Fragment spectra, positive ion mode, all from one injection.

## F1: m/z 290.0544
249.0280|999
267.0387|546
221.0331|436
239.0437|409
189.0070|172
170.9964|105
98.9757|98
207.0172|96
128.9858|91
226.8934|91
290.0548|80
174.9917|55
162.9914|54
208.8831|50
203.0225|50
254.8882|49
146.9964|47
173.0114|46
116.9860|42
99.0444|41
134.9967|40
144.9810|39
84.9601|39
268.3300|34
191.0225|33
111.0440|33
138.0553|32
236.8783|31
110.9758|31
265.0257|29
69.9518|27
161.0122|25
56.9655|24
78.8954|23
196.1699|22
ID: Likely metal adduct ion. Elutes at 1.0 min.

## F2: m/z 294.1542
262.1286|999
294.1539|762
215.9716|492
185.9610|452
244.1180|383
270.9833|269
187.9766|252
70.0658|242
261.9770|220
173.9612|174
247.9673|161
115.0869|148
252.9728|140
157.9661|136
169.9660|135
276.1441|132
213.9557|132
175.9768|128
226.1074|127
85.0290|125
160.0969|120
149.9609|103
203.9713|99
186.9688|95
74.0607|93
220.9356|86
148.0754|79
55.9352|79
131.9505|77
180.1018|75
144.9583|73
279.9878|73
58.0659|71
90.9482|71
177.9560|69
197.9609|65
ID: C12H24NO7+; most likely C12H23NO7 as [M+H]+. No structure assigned. Elutes at 0.9 min.

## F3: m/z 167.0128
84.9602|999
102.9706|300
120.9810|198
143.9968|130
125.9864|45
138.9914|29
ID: Likely inorganic or metal-containing ion. Elutes at 0.9 min.

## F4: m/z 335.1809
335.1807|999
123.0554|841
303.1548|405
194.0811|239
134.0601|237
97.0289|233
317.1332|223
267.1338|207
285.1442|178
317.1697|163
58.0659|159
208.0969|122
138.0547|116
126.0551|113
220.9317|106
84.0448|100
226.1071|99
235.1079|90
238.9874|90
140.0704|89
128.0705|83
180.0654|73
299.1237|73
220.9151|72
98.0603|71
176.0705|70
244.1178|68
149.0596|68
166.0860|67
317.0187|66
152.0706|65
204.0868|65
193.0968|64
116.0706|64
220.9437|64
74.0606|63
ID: Best ion formula, uncertain: C14H27N2O7+. This ion alone may not settle the call. Elutes at 0.9 min.
Peak formulas, by exact mass: 58.0659 C3H8N+ | 74.0606 C3H8NO+ | 84.0448 C4H6NO+ | 97.0289 C5H5O2+ | 98.0603 C5H8NO+ | 116.0706 C5H10NO2+ | 123.0554 C6H7N2O+ | 126.0551 C6H8NO2+ | 128.0705 C6H10NO2+ | 134.0601 C8H8NO+ | 138.0547 C7H8NO2+ | 140.0704 C7H10NO2+ | 149.0596 C9H9O2+ | 152.0706 C8H10NO2+ | 166.0860 C9H12NO2+ | 176.0705 C10H10NO2+ | 180.0654 C9H10NO3+ | 204.0868 C8H14NO5+ | 208.0969 C11H14NO3+ | 226.1071 C11H16NO4+ | 235.1079 C12H15N2O3+ | 244.1178 C11H18NO5+ (C3H9NO2 lost) | 267.1338 C13H19N2O4+ (CH8O3 lost) | 285.1442 C13H21N2O5+ (CH6O2 lost) | 303.1548 C13H23N2O6+ (CH4O lost) | 335.1807 C14H27N2O7+ precursor

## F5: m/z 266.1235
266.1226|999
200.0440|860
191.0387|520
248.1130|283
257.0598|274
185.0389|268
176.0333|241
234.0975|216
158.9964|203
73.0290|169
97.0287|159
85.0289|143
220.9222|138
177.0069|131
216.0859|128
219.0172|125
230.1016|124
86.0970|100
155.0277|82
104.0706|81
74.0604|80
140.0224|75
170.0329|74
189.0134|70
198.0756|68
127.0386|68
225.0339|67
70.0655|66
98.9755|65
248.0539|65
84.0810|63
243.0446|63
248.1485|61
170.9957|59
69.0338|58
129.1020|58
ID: Best ion formula, uncertain: C10H20NO7+. A better scan would help confirm this. Elutes at 0.9 min.

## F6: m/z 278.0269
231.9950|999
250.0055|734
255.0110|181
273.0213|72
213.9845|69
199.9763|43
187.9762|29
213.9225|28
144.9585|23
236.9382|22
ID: Likely metal adduct ion. Elutes at 1.0 min.

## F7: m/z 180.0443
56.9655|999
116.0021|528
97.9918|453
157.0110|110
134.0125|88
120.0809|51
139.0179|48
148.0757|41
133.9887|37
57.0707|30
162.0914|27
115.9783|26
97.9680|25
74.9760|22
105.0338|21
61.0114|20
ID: Probably not a sample metabolite as such: calcium adduct ion, CaC6H10N3O+. Elutes at 1.0 min.

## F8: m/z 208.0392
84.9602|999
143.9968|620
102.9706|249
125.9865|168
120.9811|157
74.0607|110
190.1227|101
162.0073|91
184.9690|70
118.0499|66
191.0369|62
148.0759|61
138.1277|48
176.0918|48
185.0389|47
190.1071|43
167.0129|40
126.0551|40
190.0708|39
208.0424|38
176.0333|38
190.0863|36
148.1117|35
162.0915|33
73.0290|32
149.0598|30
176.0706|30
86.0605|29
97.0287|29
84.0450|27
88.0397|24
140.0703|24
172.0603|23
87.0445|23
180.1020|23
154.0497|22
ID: Likely inorganic or metal-containing ion. Elutes at 0.9 min.

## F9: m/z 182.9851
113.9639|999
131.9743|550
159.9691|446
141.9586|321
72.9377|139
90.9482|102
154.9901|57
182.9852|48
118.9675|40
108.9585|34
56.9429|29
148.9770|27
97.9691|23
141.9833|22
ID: Likely inorganic or metal-containing ion. Elutes at 1.0 min.

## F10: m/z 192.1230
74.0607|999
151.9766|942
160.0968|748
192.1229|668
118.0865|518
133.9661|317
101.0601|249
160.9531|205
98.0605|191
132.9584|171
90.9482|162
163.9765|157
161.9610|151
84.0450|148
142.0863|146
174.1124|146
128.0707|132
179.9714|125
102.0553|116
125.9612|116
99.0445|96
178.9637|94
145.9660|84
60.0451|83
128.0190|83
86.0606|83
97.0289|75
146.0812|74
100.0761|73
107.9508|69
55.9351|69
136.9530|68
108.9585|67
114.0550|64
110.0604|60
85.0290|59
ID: C8H18NO4+; most likely C8H17NO4 as [M+H]+. No structure assigned. Elutes at 0.9 min.
Candidates for C8H17NO4 [M+H]+, with the chance of each: 0.10 N-(2,2-dimethoxyethyl)-4-hydroxybutanamide, COC(CNC(=O)CCCO)OC | 0.05 5-amino-4,6-dimethoxy-2-methyloxan-3-ol, COC1OC(C)C(O)C(OC)C1N | 0.85 none of these
Peak formulas, by exact mass: 60.0451 C2H6NO+ | 74.0607 C3H8NO+ | 84.0450 C4H6NO+ | 85.0290 C4H5O2+ | 86.0606 C4H8NO+ | 97.0289 C5H5O2+ (C3H13NO2 lost) | 98.0605 C5H8NO+ (C3H10O3 lost) | 99.0445 C5H7O2+ (C3H11NO2 lost) | 100.0761 C5H10NO+ (C3H8O3 lost) | 101.0601 C5H9O2+ (C3H9NO2 lost) | 102.0553 C4H8NO2+ (C4H10O2 lost) | 110.0604 C6H8NO+ (C2H10O3 lost) | 114.0550 C5H8NO2+ (C3H10O2 lost) | 118.0865 C5H12NO2+ (C3H6O2 lost) | 128.0707 C6H10NO2+ (C2H8O2 lost) | 142.0863 C7H12NO2+ (CH6O2 lost) | 146.0812 C6H12NO3+ (C2H6O lost) | 160.0968 C7H14NO3+ (CH4O lost) | 174.1124 C8H16NO3+ (H2O lost) | 192.1229 C8H18NO4+ precursor

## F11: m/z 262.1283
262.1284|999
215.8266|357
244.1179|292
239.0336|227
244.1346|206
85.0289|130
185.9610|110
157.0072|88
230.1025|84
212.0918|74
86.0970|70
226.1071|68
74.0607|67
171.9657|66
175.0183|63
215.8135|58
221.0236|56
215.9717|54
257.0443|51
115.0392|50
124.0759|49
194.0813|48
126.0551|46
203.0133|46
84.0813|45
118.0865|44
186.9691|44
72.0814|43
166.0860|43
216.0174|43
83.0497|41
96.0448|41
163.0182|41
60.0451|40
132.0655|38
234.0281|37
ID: C11H20NO6+; most likely C11H19NO6 as [M+H]+. No structure assigned. Elutes at 0.9 min.

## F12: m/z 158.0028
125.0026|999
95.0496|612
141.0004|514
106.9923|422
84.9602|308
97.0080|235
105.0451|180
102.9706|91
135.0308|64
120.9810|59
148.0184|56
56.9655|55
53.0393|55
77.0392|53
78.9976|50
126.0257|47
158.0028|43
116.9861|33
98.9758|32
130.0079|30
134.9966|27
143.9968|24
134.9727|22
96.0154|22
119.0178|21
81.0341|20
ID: By mass alone: 77.0392 C6H5+. No confident formula. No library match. Elutes at 1.0 min.

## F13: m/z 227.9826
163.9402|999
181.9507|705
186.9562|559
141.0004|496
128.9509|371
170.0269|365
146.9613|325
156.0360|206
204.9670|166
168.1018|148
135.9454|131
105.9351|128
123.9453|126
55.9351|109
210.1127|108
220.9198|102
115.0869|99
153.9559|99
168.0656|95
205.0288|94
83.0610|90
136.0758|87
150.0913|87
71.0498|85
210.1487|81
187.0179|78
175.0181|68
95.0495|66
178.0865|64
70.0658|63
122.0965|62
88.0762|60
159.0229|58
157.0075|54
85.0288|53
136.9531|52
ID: Likely inorganic or metal-containing ion. Elutes at 0.8 min.

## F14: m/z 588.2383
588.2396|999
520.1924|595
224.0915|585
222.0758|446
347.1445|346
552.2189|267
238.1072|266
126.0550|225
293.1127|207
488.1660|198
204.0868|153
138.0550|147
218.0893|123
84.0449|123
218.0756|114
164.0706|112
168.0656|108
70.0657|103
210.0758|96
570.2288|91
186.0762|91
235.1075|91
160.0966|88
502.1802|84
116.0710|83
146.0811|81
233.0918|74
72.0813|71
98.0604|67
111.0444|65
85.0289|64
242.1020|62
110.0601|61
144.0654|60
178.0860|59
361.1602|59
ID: Neutral losses: H2O to 570.2288, 2 H2O to 552.2189. By mass alone: 168.0656 C8H10NO3+, 160.0966 C7H14NO3+, 146.0811 C6H12NO3+, 144.0654 C6H10NO3+, 138.0550 C7H8NO2+, 126.0550 C6H8NO2+, 116.0710 C5H10NO2+, 111.0444 C6H7O2+, 110.0601 C6H8NO+, 98.0604 C5H8NO+, 85.0289 C4H5O2+, 84.0449 C4H6NO+, 72.0813 C4H10N+, 70.0657 C4H8N+. Commonly read as 84.0449 (glutamate or glutamine fragment), 70.0657 (proline immonium), though other structures fit. No confident formula. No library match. Elutes at 0.9 min.

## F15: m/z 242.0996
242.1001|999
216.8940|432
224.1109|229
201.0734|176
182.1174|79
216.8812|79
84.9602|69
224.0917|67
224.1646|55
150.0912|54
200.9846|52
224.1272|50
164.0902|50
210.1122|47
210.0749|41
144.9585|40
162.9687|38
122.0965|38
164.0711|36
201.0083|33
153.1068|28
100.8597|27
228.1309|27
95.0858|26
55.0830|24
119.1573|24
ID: Composition C9H17NNaO5+; not identified further. This ion alone may not settle the call. Elutes at 1.0 min.

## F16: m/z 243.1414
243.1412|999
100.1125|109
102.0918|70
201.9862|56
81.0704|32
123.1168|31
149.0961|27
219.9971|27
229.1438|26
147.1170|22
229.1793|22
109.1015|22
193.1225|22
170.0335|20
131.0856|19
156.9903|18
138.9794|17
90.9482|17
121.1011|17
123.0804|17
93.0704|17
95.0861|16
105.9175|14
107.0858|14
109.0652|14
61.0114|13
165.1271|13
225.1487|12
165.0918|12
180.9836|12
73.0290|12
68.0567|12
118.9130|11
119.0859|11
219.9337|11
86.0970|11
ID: By mass alone: 123.1168 C9H15+, 123.0804 C8H11O+, 121.1011 C9H13+, 109.1015 C8H13+, 109.0652 C7H9O+, 107.0858 C8H11+, 102.0918 C5H12NO+, 95.0861 C7H11+, 93.0704 C7H9+, 81.0704 C6H9+, 73.0290 C3H5O2+. No confident formula. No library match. Elutes at 1.0 min.

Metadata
Source given for the study: environmental samples
Preparation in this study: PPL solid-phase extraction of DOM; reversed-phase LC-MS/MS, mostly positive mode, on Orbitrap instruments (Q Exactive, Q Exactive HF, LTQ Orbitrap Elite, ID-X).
Sample: method: laboratory 8; material: algae extract 5% in marine DOM; extract: PPL solid-phase extraction
Title: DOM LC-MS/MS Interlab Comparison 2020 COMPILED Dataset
